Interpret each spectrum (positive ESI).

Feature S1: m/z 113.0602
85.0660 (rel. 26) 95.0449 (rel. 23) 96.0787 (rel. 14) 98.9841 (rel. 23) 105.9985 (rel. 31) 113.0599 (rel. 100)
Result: C6H9O2+; most likely C6H8O2 as [M+H]+. No structure assigned. It comes off at 1.0 min.

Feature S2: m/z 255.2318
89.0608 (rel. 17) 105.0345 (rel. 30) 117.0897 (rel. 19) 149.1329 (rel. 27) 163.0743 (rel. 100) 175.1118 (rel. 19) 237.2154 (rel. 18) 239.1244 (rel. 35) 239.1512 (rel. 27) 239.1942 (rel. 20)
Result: Tentative composition C16H31O2+. Some main peaks are unassigned, so the spectrum may be mixed. It comes off at 1.4 min.

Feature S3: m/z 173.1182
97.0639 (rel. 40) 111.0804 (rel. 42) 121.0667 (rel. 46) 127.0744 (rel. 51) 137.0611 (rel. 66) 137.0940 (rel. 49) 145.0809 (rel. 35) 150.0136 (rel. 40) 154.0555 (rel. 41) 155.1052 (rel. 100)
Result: C9H17O3+; most likely C9H16O3 as [M+H]+. No structure assigned. It comes off at 1.6 min.

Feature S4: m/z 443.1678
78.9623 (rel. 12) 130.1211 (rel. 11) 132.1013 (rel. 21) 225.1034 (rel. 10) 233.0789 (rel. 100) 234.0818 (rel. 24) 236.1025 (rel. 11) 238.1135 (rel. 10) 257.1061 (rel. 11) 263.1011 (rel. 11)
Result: Tentative composition C22H28NaO8+. This scan alone may not settle the call. Some main peaks are unassigned, so the spectrum may be mixed. It comes off at 1.8 min.

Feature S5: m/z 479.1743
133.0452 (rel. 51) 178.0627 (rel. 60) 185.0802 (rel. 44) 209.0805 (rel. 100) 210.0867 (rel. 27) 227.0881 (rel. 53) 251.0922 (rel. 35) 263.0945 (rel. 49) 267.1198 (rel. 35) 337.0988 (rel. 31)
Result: Tentative composition C20H31O13+. Some main peaks are unassigned, so the spectrum may be mixed. It comes off at 1.9 min.

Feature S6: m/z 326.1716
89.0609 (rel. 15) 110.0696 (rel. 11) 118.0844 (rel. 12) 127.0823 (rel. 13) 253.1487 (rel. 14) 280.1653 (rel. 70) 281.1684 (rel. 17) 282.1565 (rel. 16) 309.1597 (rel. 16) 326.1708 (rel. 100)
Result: Candidate ion formulas, none certain: C15H24N3O5+ (score 0.19, explains 34%). Losses from the precursor: CH2O2 to 280.1653. It comes off at 2.1 min.

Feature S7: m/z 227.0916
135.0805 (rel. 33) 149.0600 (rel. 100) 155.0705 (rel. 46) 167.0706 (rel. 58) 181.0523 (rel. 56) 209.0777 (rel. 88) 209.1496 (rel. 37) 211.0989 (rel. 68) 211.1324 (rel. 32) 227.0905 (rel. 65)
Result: Ion formula C11H15O5+; adduct and structure open. It comes off at 2.3 min.

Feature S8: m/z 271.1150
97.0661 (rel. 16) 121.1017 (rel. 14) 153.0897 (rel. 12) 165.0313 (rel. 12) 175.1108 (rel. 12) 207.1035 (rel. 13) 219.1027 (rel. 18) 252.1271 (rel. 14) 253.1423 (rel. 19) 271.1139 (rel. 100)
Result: Ion formula C11H20NaO6+; adduct and structure open. Another ion of the same compound would help confirm this. It comes off at 2.7 min.

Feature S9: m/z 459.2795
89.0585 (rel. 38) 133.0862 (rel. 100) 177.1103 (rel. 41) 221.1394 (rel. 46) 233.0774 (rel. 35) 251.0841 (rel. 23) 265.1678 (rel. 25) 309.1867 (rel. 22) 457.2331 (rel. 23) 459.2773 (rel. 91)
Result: By mass alone: 133.0862 C6H13O3+. It comes off at 2.8 min.

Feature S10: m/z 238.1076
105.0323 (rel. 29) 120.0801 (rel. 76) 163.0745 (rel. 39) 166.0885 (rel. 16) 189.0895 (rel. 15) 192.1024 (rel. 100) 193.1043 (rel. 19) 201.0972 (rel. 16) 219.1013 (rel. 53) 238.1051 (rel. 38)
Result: [M+H]+ of C12H15NO4; a weak lead is N-lactoyl-phenylalanine, CC(O)C(=O)NC(Cc1ccccc1)C(=O)O or something close to it. Likely class: Carboxylic acids and derivatives. Estimated probability 0.57. It comes off at 2.8 min.
Annotated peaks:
- 238.1051 C12H16NO4+ (precursor)
- 192.1024 C11H14NO2+
- 163.0745 C10H11O2+
- 120.0801 C8H10N+
Chance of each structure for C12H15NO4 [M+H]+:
- 43% N-lactoyl-phenylalanine, CC(O)C(=O)NC(Cc1ccccc1)C(=O)O
- 4% 2-[(2-methoxyacetyl)amino]-3-phenylpropanoic acid, COCC(=O)NC(Cc1ccccc1)C(=O)O
- 53% something else

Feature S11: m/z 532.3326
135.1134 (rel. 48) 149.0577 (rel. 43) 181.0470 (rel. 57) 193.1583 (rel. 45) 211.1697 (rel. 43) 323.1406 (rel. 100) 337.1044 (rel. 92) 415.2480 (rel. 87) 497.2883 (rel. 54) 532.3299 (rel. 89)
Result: Unknown. It comes off at 2.9 min.

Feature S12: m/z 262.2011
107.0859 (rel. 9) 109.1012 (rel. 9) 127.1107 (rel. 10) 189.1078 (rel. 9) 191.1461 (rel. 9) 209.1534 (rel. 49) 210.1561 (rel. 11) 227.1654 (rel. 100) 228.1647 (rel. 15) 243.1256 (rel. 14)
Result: C13H28NO4+; most likely C13H24O4 as [M+NH4]+. No structure assigned. This scan alone may not settle the call. Estimated probability 0.90. It comes off at 3.0 min.
Annotated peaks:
- 227.1654 C13H23O3+
- 209.1534 C13H21O2+
- 127.1107 C8H15O+
- 109.1012 C8H13+
- 107.0859 C8H11+

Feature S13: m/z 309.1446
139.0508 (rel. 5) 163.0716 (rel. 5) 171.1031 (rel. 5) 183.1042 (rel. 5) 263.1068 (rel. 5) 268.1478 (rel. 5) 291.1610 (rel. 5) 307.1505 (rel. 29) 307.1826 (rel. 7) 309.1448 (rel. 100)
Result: Tentative composition C15H21N2O5+. This scan alone may not settle the call. It comes off at 3.1 min.

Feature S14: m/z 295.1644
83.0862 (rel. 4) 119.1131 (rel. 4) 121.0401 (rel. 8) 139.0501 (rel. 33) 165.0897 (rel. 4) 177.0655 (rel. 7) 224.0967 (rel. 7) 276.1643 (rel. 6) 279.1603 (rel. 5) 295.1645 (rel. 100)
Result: Tentative composition C15H23N2O4+. This scan alone may not settle the call. Estimated probability 0.54. It comes off at 3.1 min.
Annotated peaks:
- 295.1645 C15H23N2O4+ (precursor)
- 177.0655 C9H9N2O2+
- 139.0501 C6H7N2O2+
- 121.0401 C6H5N2O+
- 83.0862 C6H11+

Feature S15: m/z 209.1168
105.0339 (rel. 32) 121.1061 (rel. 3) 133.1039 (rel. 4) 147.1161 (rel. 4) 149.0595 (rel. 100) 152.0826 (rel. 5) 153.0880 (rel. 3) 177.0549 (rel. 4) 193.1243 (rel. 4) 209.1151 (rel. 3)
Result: Ion formula C12H17O3+; adduct and structure open. This scan alone may not settle the call. Estimated probability 0.96. It comes off at 3.3 min.
Annotated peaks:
- 209.1151 C12H17O3+ (precursor)
- 149.0595 C9H9O2+
- 147.1161 C11H15+
- 105.0339 C7H5O+

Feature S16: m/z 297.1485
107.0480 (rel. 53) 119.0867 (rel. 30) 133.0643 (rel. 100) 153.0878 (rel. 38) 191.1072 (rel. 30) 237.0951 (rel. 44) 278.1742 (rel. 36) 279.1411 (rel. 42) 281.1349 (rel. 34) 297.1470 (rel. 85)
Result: Tentative composition C19H21O3+. Some main peaks are unassigned, so the spectrum may be mixed. It comes off at 3.3 min.

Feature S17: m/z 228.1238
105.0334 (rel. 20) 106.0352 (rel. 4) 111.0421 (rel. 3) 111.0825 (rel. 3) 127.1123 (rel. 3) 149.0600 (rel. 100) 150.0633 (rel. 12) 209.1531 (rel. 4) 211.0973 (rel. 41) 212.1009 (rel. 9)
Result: [M+NH4]+ of C11H14O4, probably 2-(2-Hydroxyethoxy)ethyl benzoate, O=C(OCCOCCO)c1ccccc1. Likely class: Benzene and substituted derivatives. Estimated probability 0.80. It comes off at 3.4 min.
Annotated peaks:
- 211.0973 C11H15O4+
- 149.0600 C9H9O2+
- 105.0334 C7H5O+ benzoyl
Chance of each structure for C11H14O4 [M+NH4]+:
- 80% 2-(2-Hydroxyethoxy)ethyl benzoate, O=C(OCCOCCO)c1ccccc1
- 20% something else

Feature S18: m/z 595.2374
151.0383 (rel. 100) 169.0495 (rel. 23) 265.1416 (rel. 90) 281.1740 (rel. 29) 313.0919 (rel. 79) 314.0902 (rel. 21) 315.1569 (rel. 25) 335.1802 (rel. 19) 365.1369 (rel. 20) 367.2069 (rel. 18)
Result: Tentative composition C29H39O13+. This scan alone may not settle the call. It comes off at 3.4 min.

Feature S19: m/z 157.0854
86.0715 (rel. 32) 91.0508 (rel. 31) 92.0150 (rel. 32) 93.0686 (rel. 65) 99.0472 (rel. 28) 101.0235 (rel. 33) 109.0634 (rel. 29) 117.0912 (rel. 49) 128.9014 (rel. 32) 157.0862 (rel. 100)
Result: Tentative composition C8H13O3+. This scan alone may not settle the call. It comes off at 3.5 min.

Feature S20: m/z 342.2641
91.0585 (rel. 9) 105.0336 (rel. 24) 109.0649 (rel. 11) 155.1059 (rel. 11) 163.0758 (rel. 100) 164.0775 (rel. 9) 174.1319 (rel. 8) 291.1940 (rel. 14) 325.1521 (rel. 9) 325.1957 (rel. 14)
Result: Tentative composition C19H36NO4+. Estimated probability 0.80. It comes off at 3.6 min.
Annotated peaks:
- 163.0758 C10H11O2+
- 155.1059 C9H15O2+
- 109.0649 C7H9O+
- 105.0336 C7H5O+

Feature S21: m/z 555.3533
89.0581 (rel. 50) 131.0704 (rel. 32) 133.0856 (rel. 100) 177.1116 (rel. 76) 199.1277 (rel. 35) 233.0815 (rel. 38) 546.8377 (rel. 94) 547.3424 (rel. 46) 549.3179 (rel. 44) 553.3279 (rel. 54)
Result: Tentative composition C26H47N6O7+. The call may need more than this one scan. Estimated probability 0.54. It comes off at 3.6 min.
Annotated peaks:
- 131.0704 C6H11O3+

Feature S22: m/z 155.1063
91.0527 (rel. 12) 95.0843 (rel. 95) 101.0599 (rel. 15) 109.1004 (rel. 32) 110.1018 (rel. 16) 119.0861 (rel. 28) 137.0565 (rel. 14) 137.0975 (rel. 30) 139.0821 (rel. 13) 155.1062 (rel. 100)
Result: Ion formula C9H15O2+; adduct and structure open. This scan alone may not settle the call. It comes off at 3.6 min.

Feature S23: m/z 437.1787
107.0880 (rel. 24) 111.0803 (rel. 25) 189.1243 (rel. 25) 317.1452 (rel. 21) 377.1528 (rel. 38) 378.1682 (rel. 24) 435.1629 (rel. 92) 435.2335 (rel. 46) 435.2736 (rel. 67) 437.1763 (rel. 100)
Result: Tentative composition C20H30NaO9+. This scan alone may not settle the call. It comes off at 4.3 min.

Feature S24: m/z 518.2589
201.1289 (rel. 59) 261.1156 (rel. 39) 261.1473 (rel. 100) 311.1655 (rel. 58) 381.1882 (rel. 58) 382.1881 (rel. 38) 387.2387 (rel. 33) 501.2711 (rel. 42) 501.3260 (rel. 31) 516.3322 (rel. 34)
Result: No confident match or formula. It comes off at 4.6 min.

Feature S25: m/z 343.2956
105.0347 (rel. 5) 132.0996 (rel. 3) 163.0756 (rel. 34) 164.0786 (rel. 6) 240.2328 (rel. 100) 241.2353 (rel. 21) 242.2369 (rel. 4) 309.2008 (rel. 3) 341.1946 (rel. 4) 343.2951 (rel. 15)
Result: Ion formula C19H39N2O3+; adduct and structure open. Likely class: Carboxylic acids and derivatives. This scan alone may not settle the call. Estimated probability 0.98. It comes off at 4.8 min.
Annotated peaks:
- 343.2951 C19H39N2O3+ (precursor)
- 240.2328 C15H30NO+
- 163.0756 C10H11O2+

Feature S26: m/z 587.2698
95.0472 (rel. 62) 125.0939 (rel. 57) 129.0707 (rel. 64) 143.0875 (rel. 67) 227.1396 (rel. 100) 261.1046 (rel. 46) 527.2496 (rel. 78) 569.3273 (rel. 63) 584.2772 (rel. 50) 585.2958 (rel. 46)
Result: Tentative composition C28H43O13+. Another ion of the same compound would help confirm this. Some main peaks are unassigned, so the spectrum may be mixed. It comes off at 4.8 min.

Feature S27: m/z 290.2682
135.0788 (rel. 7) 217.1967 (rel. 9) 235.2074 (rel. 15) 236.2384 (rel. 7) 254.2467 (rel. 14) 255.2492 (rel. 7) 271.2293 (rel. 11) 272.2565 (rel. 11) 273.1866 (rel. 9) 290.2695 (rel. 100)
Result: Tentative composition C16H36NO3+. This scan alone may not settle the call. It comes off at 4.8 min.

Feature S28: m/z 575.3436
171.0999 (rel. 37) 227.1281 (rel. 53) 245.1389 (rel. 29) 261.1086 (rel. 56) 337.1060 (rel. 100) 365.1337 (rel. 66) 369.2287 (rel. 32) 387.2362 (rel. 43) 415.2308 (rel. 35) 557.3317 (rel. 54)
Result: Tentative composition C29H51O11+. This scan alone may not settle the call. It comes off at 5.3 min.

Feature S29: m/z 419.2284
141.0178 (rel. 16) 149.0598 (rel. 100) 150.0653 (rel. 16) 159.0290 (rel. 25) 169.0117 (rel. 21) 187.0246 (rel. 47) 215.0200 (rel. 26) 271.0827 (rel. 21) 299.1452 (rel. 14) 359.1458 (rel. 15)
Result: C20H35O9+; most likely C20H34O9 as [M+H]+. No structure assigned. Likely class: Carboxylic acids and derivatives. This scan alone may not settle the call. Estimated probability 0.90. It comes off at 5.5 min.
Annotated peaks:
- 215.0200 C8H7O7+
- 187.0246 C7H7O6+
- 159.0290 C6H7O5+
- 149.0598 C9H9O2+
- 141.0178 C6H5O4+

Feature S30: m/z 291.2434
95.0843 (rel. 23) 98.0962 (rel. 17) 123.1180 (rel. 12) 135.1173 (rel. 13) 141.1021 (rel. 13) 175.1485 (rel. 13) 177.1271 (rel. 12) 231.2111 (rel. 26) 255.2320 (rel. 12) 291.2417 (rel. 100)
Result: By mass alone: 135.1173 C10H15+, 98.0962 C6H12N+. It comes off at 5.8 min.

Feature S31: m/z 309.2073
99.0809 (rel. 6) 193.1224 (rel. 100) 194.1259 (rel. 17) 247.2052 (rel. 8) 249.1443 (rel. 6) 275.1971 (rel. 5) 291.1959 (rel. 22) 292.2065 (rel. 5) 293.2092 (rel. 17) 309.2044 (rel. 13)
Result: Ion formula C18H29O4+; adduct and structure open. This scan alone may not settle the call. Estimated probability 0.91. It comes off at 5.8 min.
Annotated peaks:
- 309.2044 C18H29O4+ (precursor)
- 291.1959 C18H27O3+
- 247.2052 C17H27O+
- 193.1224 C12H17O2+
- 99.0809 C6H11O+

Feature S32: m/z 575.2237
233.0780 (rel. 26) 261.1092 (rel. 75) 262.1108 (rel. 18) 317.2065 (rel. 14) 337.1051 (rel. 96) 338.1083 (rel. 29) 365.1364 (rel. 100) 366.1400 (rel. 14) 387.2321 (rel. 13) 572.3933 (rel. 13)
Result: No annotation. It comes off at 6.0 min.

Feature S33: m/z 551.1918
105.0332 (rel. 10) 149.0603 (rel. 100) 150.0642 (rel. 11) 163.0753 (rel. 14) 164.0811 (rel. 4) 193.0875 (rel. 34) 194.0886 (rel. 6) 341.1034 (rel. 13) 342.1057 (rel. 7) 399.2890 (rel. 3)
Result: Tentative composition C30H31O10+. Another ion of the same compound would help confirm this. Estimated probability 0.55. It comes off at 6.1 min.
Annotated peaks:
- 341.1034 C19H17O6+
- 163.0753 C10H11O2+
- 149.0603 C9H9O2+
- 105.0332 C7H5O+

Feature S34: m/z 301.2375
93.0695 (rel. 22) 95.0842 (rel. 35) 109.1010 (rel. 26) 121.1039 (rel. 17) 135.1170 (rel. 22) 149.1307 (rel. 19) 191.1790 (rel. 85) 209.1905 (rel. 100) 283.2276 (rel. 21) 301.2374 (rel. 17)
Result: C17H33O4+; most likely C17H32O4 as [M+H]+. No structure assigned. Likely class: Glycerolipids. Estimated probability 0.80. It comes off at 6.2 min.
Annotated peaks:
- 301.2374 C17H33O4+ (precursor)
- 283.2276 C17H31O3+
- 209.1905 C14H25O+
- 191.1790 C14H23+
- 135.1170 C10H15+
- 109.1010 C8H13+
- 93.0695 C7H9+

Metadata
Sample origin: Homo sapiens
Acquired on: maXis
Preparation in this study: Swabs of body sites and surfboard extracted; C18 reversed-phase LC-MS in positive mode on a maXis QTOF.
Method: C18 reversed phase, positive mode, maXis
Material: skin swab: Chest
Study: Surferbiome Ireland
